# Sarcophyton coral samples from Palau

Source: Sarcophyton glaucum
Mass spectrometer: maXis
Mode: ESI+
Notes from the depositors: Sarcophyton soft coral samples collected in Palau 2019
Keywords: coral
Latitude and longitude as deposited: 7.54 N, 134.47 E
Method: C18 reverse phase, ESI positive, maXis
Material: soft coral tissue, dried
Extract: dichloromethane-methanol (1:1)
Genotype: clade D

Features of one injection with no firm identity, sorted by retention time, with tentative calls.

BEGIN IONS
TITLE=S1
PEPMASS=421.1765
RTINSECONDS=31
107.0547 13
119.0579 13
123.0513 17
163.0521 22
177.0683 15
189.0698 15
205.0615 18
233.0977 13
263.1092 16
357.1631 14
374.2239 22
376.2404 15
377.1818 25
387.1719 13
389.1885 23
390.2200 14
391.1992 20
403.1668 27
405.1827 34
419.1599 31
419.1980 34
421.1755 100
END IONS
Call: Tentative composition C24H25N2O5+.

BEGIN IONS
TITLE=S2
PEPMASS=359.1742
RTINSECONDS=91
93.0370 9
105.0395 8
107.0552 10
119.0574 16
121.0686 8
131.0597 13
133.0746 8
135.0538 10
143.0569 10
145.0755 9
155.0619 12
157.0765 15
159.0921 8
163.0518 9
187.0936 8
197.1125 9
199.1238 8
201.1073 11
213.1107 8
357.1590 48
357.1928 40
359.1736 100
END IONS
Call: Fragments with one fitting formula: 145.0755 C9H9N2+.

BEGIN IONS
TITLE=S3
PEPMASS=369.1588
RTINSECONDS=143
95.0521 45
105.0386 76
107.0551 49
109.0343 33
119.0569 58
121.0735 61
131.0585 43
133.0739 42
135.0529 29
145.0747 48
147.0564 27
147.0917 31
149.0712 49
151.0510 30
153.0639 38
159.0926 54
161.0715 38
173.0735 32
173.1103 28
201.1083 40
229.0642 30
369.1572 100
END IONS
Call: Unassigned.

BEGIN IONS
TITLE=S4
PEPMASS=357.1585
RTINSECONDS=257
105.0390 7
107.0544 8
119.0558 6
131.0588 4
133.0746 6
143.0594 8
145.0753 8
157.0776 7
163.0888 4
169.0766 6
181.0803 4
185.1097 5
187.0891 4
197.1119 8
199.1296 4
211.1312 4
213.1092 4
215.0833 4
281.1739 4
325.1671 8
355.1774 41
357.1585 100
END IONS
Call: Fragments with one fitting formula: 169.0766 C11H9N2+.

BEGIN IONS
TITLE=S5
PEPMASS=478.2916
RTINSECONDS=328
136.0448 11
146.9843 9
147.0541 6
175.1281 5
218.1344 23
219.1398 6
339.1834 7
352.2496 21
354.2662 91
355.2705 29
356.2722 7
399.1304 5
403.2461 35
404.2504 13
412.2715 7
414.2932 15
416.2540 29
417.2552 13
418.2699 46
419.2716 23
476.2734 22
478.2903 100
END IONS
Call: Mass differences fit C2H4O2 to 418.2699.

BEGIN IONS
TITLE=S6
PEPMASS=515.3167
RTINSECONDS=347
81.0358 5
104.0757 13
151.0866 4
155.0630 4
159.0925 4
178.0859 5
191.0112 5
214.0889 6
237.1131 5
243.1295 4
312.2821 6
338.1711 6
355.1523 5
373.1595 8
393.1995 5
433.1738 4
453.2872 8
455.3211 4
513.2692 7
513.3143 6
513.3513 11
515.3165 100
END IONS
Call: Fragments with one fitting formula: 151.0866 C8H11N2O+.

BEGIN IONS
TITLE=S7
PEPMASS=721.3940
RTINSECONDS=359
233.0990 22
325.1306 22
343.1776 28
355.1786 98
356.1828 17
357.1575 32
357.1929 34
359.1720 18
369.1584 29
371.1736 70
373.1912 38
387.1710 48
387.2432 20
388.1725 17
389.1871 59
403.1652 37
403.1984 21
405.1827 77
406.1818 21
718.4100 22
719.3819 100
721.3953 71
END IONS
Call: No confident match or formula.

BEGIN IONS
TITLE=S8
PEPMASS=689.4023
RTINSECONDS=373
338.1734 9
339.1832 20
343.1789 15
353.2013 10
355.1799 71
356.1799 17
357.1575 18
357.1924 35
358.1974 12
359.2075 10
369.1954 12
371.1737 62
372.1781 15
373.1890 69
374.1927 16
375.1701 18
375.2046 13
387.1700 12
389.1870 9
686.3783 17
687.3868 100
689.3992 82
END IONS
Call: Formula candidates: C37H57N2O10+ (93% of fragment height).

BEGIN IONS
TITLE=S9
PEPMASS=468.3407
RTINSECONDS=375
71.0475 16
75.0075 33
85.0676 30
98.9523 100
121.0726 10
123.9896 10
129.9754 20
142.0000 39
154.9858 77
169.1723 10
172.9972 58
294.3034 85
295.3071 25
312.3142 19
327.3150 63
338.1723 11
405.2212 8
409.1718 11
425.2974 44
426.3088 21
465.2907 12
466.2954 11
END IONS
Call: Fragments with one fitting formula: 75.0075 C2H3O3+.

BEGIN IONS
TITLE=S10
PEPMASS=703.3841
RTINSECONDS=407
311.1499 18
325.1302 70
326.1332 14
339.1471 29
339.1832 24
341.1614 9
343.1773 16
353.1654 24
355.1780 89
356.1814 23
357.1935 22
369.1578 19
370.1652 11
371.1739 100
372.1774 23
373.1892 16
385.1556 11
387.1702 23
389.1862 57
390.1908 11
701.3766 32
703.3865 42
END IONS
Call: Formula candidates: C34H59N2O11S+ (95% of fragment height).

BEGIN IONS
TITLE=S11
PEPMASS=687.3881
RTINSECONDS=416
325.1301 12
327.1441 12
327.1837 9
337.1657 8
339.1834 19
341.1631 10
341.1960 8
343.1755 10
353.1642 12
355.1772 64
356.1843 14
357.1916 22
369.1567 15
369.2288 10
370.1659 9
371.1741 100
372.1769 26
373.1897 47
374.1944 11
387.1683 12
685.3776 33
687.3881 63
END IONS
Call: Formula candidates: C37H55N2O10+ (93% of fragment height).

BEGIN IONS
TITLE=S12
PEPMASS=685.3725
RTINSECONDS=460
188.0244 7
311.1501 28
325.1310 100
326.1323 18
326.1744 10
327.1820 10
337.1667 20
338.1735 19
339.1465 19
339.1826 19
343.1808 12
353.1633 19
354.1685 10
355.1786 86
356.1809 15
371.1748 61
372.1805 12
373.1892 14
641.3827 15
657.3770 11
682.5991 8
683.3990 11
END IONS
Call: Mass differences fit CO to 657.3770, CO2 to 641.3827.

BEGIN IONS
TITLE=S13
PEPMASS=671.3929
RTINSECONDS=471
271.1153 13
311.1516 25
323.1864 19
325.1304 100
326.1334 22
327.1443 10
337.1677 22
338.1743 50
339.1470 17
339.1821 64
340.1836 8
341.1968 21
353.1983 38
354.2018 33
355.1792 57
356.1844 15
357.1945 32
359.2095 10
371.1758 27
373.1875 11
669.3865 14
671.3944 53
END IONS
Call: Unknown.

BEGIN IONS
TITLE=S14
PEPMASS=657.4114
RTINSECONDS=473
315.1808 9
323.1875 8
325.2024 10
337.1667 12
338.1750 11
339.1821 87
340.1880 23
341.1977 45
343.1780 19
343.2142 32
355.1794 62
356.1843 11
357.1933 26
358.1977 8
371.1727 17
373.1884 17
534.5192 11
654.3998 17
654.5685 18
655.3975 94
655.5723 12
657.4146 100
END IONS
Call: Formula candidates: C37H57N2O8+ (84% of fragment height).

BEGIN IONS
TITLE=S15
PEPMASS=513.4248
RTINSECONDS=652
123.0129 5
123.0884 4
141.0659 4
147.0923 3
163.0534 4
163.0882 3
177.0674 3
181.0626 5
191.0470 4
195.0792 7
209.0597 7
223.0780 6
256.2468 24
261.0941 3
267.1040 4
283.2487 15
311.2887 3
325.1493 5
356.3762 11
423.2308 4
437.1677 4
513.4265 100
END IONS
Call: Fragments with one fitting formula: 141.0659 C6H9N2O2+.
